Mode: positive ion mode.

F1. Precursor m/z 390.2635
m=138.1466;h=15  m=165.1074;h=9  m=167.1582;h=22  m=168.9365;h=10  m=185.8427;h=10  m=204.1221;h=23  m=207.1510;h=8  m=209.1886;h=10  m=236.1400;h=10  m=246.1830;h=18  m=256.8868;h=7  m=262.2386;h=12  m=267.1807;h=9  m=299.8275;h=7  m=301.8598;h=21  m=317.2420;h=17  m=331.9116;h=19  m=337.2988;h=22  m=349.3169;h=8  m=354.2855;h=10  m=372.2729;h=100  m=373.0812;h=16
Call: Best ion formula, uncertain: C23H36NO4+. Much of the strong signal is not assigned to this ion. tR 82.9 min. CE 35.

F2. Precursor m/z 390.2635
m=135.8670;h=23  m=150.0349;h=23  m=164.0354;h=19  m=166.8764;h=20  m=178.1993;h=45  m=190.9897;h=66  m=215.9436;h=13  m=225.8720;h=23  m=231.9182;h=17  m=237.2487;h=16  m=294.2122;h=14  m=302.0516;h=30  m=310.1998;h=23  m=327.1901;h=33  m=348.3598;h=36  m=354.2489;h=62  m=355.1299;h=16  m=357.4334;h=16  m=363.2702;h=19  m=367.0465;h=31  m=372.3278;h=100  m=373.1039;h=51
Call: Best ion formula, uncertain: C23H36NO4+. Much of the strong signal is not assigned to this ion. tR 82.9 min. CE 35.

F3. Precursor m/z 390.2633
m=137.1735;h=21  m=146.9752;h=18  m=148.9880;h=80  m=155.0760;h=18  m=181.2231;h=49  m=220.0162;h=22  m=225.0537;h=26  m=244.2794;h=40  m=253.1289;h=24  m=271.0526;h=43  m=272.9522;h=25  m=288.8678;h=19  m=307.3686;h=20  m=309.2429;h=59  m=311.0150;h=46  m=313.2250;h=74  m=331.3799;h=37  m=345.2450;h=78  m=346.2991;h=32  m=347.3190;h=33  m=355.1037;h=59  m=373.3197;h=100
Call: Best ion formula, uncertain: C23H36NO4+. Much of the strong signal is not assigned to this ion. tR 83.0 min. CE 35.

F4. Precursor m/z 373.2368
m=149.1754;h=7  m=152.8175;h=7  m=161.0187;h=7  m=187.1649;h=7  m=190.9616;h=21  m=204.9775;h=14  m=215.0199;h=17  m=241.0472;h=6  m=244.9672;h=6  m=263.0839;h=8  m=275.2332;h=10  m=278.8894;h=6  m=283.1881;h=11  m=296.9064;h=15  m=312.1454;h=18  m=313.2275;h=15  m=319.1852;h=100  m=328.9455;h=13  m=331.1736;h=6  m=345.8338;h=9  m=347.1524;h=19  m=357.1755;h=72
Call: Best ion formula, uncertain: C23H33O4+. This scan alone may not settle the call. Much of the strong signal is not assigned to this ion. tR 83.1 min. CE 35.

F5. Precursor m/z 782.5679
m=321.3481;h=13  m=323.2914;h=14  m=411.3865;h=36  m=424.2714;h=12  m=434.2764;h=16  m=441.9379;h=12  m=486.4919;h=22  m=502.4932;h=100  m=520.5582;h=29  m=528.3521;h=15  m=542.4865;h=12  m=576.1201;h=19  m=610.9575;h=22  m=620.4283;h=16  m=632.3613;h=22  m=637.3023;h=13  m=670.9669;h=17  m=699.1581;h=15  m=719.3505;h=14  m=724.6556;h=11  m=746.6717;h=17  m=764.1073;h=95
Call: Best ion formula, uncertain: C44H81NO8P+. Much of the strong signal is not assigned to this ion. tR 83.1 min. CE 35.

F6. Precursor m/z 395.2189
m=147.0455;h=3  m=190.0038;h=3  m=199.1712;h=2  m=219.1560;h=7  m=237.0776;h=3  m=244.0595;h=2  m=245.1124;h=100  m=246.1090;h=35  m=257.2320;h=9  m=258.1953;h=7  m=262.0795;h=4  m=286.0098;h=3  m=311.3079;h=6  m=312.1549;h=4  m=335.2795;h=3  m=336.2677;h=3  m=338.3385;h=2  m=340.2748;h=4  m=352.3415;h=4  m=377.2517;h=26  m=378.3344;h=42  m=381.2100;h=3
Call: Best ion formula, uncertain: C23H32NaO4+. This ion alone may not settle the call. Much of the strong signal is not assigned to this ion. tR 83.3 min. CE 35.

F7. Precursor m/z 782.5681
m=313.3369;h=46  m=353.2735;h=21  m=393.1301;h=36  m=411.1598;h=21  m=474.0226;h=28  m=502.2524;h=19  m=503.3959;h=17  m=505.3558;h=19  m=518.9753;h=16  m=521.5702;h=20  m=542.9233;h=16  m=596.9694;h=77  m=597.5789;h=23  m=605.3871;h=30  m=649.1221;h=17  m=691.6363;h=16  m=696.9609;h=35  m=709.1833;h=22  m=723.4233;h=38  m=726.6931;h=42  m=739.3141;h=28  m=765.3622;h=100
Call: Best ion formula, uncertain: C44H81NO8P+. This scan alone may not settle the call. Much of the strong signal is not assigned to this ion. tR 83.4 min. CE 35.

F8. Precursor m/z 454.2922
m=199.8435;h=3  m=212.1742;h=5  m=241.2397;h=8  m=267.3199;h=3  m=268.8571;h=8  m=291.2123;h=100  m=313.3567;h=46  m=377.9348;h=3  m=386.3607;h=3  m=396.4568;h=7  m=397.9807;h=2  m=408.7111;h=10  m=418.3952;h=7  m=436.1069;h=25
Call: Best ion formula, uncertain: C21H45NO7P+. This scan alone may not settle the call. tR 83.4 min. CE 35.

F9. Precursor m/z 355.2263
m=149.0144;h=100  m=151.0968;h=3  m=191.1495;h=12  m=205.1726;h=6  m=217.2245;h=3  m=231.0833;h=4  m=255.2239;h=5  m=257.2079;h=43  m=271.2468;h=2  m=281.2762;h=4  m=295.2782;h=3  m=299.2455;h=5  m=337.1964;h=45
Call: Best ion formula, uncertain: C23H31O3+. This ion alone may not settle the call. Much of the strong signal is not assigned to this ion. tR 83.4 min. CE 35.

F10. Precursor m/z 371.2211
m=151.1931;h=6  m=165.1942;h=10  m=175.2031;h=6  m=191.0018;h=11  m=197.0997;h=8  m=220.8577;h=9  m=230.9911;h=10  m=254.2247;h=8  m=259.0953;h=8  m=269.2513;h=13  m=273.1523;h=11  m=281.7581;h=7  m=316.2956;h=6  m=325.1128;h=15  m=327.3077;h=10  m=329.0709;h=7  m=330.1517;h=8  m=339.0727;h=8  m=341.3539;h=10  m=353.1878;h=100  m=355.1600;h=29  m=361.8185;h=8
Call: Best ion formula, uncertain: C23H31O4+. This scan alone may not settle the call. Much of the strong signal is not assigned to this ion. tR 83.5 min. CE 35.

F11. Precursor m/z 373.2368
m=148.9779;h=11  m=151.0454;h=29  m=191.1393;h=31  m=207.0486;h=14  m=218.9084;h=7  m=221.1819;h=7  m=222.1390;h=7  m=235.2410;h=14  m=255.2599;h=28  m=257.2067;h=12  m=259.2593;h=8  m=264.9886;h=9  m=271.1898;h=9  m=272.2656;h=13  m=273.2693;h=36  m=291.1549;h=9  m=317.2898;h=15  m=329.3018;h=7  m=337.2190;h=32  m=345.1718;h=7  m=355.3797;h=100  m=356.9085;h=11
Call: Best ion formula, uncertain: C23H33O4+. Much of the strong signal is not assigned to this ion. tR 83.5 min. CE 35.

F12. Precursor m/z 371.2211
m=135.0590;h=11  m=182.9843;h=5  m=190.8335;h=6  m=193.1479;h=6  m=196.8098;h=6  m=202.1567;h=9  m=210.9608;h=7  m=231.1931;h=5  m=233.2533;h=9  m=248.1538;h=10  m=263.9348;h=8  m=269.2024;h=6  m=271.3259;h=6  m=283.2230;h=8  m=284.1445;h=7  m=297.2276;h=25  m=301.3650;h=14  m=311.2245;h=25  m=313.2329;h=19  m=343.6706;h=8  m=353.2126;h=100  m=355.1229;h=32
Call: Best ion formula, uncertain: C23H31O4+. tR 83.5 min. CE 35.

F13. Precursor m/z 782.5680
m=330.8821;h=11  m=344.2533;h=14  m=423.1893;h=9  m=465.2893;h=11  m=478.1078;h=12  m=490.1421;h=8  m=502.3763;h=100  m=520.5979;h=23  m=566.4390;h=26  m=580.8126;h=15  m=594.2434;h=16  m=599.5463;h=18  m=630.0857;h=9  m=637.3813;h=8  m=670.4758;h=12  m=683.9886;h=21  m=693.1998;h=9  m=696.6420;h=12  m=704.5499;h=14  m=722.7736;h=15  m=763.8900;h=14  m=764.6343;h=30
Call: Best ion formula, uncertain: C44H81NO8P+. This scan alone may not settle the call. tR 83.7 min. CE 35.

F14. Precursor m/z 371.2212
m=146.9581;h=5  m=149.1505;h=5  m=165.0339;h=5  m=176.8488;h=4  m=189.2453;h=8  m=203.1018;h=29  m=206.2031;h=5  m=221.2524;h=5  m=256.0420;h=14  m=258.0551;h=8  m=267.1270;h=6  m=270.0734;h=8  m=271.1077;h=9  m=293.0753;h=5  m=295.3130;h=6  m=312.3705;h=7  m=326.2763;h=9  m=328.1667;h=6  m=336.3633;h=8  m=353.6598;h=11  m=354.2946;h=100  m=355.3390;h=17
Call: Best ion formula, uncertain: C23H31O4+. This scan alone may not settle the call. Much of the strong signal is not assigned to this ion. tR 83.7 min. CE 35.

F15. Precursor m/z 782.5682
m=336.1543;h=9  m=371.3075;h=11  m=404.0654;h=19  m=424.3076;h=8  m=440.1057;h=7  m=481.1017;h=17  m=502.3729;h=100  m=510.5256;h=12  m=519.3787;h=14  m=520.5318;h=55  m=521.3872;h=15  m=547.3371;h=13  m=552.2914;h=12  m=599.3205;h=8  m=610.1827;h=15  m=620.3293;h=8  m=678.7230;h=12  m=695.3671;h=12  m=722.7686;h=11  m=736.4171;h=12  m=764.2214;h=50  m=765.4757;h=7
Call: Main product ions: 547.3371 C28H52O8P+, 519.3787 C28H56O6P+. Best ion formula, uncertain: C44H81NO8P+. tR 83.7 min. CE 35.

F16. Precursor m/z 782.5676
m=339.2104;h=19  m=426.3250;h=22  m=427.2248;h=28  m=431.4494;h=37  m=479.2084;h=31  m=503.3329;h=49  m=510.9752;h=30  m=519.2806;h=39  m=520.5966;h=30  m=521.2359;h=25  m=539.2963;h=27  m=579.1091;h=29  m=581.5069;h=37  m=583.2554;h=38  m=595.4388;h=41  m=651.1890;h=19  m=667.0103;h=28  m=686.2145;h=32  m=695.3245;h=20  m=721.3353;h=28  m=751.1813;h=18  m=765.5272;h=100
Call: Best ion formula, uncertain: C44H81NO8P+. This scan alone may not settle the call. tR 83.9 min. CE 35.

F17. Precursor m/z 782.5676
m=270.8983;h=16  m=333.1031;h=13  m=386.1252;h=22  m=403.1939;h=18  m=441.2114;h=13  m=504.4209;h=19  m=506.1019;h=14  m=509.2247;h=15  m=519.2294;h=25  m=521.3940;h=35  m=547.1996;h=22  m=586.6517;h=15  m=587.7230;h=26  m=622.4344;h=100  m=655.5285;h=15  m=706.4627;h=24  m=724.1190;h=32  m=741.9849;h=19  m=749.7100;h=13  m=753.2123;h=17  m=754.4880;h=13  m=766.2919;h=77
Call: A weak lead: PC 36:4, C44H80NO8P, [M+H]+. Much of the strong signal is not assigned to this ion. tR 83.9 min. CE 35.

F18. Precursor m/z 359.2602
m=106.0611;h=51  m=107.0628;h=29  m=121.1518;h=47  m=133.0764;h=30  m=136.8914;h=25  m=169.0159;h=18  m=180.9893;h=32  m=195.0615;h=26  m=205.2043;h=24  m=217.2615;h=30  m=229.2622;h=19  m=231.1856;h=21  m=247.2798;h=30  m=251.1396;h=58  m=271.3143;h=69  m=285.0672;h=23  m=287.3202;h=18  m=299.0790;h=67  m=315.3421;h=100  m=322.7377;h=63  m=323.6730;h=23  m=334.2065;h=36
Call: Formula: undetermined. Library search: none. tR 84.0 min. CE 35.

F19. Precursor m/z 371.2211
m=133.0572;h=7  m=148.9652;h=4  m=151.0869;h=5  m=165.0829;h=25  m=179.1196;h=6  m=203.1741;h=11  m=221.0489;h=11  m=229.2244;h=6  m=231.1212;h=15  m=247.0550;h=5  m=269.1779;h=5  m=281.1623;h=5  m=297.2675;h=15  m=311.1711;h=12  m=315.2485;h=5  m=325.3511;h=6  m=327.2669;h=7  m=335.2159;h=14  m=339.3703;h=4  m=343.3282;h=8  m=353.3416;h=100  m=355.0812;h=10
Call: Best ion formula, uncertain: C23H31O4+. This scan alone may not settle the call. Much of the strong signal is not assigned to this ion. tR 84.0 min. CE 35.

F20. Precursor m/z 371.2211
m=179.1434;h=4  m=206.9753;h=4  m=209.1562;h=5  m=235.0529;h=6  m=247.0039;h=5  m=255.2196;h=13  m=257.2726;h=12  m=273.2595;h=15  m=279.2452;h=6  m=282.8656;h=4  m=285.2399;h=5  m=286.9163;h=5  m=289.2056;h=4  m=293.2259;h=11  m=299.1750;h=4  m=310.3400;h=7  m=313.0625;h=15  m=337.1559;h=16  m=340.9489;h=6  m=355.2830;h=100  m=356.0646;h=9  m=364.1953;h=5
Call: Best ion formula, uncertain: C23H31O4+. This scan alone may not settle the call. Much of the strong signal is not assigned to this ion. tR 84.1 min. CE 35.

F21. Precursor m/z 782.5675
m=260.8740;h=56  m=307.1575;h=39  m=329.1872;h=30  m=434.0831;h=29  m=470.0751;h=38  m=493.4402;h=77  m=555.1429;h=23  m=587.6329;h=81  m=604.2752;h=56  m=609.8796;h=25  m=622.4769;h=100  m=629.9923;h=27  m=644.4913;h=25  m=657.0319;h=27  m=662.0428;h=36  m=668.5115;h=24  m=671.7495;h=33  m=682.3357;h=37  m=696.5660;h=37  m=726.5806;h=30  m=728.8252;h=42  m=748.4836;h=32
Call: Mass differences fit C3H2O3 to 696.5660. Best ion formula, uncertain: C44H81NO8P+. This scan alone may not settle the call. Much of the strong signal is not assigned to this ion. tR 84.1 min. CE 35.

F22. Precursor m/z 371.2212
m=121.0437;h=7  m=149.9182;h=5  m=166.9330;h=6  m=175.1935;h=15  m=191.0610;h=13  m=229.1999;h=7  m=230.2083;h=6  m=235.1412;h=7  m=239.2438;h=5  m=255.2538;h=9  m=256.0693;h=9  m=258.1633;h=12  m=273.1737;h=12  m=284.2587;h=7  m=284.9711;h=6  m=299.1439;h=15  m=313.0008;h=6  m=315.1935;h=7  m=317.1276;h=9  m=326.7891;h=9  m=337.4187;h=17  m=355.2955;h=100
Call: Best ion formula, uncertain: C23H31O4+. This scan alone may not settle the call. Much of the strong signal is not assigned to this ion. tR 84.1 min. CE 35.

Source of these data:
Listed for the study as a whole: Petroselinum crispum, blank sample
Instrument: LTQ-FT (Thermo Fisher Scientific)
This injection: organism: Petroselinum crispum; cultivar: Paramount; tissue: shoot; treatment: greenhouse grown, 15N labeled
Title: LC-MS analysis of parsley
Accession: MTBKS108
